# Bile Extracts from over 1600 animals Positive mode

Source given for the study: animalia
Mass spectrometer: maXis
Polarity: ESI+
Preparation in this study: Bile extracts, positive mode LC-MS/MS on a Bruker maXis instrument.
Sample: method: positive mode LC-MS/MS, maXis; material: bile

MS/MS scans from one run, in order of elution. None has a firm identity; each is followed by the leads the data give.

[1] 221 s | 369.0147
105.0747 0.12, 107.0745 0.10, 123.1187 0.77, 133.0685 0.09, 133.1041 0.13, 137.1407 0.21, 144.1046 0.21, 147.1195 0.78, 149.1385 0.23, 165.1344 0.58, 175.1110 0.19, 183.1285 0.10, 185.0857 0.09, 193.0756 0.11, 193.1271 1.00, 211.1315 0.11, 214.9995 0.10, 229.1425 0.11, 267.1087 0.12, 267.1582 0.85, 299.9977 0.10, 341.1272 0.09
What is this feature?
Low-mass fragments fit 149.1385 C5H17N4O+.

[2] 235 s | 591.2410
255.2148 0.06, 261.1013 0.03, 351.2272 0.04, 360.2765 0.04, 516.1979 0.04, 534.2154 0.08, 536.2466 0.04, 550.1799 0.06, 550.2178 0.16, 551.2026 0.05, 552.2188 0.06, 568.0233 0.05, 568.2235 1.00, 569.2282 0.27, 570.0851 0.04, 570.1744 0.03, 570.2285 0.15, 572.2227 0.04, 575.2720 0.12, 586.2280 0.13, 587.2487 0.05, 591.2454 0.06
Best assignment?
Tentative composition C29H44KO8S+. Another ion of the same compound would help confirm this. Much of the strong signal is not assigned to this ion.

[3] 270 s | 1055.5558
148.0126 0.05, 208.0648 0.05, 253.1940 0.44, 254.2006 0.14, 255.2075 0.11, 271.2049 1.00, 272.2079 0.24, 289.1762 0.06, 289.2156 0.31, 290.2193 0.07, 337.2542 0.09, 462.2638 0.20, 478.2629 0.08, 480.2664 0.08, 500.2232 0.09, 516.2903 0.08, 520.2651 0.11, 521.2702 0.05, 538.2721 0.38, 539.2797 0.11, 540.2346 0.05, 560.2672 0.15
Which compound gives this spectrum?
Tentative composition C52H90N2NaO14S2+. What was isolated is the M+2 isotope of that ion. Estimated probability 0.74.

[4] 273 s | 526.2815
107.0890 0.13, 126.0222 0.19 C2H8NO3S+, 147.1193 0.12 C8H19S+, 159.1138 0.21, 161.1368 0.22 C9H21S+, 173.1351 0.14 C10H21S+, 175.1508 0.12 C10H23S+, 199.1462 0.14 C15H19+, 203.1131 0.12, 213.1645 0.16 C16H21+, 215.1823 0.25 C13H27S+, 251.1798 0.14 C19H23+, 253.1958 0.96, 254.1924 0.25, 255.2100 1.00 C19H27+, 271.2040 0.21 C19H27O+, 309.2231 0.14, 319.2422 0.16, 337.2503 0.13 C24H33O+, 365.2450 0.51 C25H33O2+, 366.2466 0.18, 490.2622 0.12 C27H40NO5S+
Annotation?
Tentative composition C27H44NO7S+. Estimated probability 0.80.

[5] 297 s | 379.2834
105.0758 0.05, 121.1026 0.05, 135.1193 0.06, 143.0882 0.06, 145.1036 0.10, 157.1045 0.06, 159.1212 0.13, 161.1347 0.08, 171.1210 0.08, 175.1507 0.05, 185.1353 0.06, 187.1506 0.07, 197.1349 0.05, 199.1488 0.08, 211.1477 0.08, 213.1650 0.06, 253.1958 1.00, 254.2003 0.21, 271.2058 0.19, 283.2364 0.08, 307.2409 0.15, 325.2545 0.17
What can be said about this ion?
Tentative composition C23H39O4+. Much of the strong signal is not assigned to this ion.

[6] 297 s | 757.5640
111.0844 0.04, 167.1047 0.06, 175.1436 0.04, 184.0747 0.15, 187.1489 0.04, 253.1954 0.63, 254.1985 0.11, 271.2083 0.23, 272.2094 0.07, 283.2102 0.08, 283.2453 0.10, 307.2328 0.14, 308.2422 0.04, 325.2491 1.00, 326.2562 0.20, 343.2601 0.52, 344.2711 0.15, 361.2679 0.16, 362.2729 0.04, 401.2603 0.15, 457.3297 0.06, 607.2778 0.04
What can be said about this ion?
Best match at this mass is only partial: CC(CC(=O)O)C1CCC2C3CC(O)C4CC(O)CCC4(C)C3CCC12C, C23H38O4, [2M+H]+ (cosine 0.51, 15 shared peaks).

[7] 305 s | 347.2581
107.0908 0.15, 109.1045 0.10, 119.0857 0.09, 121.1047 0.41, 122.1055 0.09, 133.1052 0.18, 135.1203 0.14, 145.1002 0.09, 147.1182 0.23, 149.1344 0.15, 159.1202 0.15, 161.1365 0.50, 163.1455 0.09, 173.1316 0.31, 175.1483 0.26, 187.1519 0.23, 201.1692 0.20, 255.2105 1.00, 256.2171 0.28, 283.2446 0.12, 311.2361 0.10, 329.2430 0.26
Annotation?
Tentative composition C22H35O3+. Another ion of the same compound would help confirm this.
